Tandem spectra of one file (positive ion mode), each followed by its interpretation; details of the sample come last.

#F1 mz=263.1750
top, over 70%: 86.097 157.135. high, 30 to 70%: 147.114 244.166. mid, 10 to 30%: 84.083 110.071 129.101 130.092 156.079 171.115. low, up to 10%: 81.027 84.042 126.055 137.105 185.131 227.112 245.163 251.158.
Ion formula probably C15H23N2O2+. A better scan would help confirm this. RT = 46 s

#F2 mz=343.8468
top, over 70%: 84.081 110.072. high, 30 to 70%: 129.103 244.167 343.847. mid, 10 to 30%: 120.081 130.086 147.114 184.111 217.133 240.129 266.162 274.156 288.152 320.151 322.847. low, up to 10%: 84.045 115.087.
Small ions: 129.103 C6H13N2O+, 115.087 C5H11N2O+, 84.081 C5H10N+, 84.045 C4H6NO+. Possible markers: 84.081 (lysine or pipecolate immonium). RT = 47 s

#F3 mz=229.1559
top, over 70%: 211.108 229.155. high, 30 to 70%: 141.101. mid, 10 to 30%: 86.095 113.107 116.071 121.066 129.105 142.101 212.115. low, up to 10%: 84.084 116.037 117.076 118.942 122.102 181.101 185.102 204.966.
Composition C11H21N2O3+; not identified further. A better scan would help confirm this. RT = 48 s

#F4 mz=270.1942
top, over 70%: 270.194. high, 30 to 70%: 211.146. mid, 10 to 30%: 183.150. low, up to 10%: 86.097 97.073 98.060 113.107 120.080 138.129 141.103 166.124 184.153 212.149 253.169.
C12H24N5O2+; most likely C12H23N5O2 as [M+H]+. No structure assigned. RT = 49 s

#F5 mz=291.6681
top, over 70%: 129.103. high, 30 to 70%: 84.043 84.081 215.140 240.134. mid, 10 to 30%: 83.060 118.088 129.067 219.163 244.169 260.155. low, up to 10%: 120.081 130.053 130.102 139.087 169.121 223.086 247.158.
Small ions: 84.081 C5H10N+. Possible markers: 84.081 (lysine or pipecolate immonium). RT = 49 s

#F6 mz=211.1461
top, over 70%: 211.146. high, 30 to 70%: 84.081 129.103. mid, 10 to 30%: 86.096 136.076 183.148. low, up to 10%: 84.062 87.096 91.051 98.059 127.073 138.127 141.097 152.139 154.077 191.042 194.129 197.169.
Small ions: 129.103 C6H13N2O+, 84.081 C5H10N+. Possible markers: 84.081 (lysine or pipecolate immonium). Tentative formulas, best first: C11H19N2O2+ 0.11. RT = 49 s

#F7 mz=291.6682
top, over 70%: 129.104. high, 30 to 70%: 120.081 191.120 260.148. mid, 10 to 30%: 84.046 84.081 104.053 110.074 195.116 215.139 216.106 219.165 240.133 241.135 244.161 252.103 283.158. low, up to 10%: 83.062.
Small ions: 84.081 C5H10N+, 84.046 C4H6NO+, 83.062 C4H7N2+. Possible markers: 84.081 (lysine or pipecolate immonium), 84.046 (glutamate or glutamine fragment). RT = 50 s

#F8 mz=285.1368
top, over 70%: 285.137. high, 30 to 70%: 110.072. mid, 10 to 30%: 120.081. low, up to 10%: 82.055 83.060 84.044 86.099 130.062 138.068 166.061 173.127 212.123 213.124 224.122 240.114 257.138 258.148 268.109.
Tentative formulas, best first: C15H17N4O2+ 0.29; C12H21N4O2S+ 0.25; C13H22N2O3P+ 0.09. RT = 50 s

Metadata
Organism listed for the study: Escherichia coli
Mass spectrometer: maXis 4G
Study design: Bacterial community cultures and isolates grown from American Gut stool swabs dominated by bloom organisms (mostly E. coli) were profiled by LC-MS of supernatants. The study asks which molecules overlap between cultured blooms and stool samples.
Material: culture supernatant
Extract: solid-phase extraction, methanol eluate
Medium: tryptic soy broth
Dataset: AMG Bloom Attack
Accession: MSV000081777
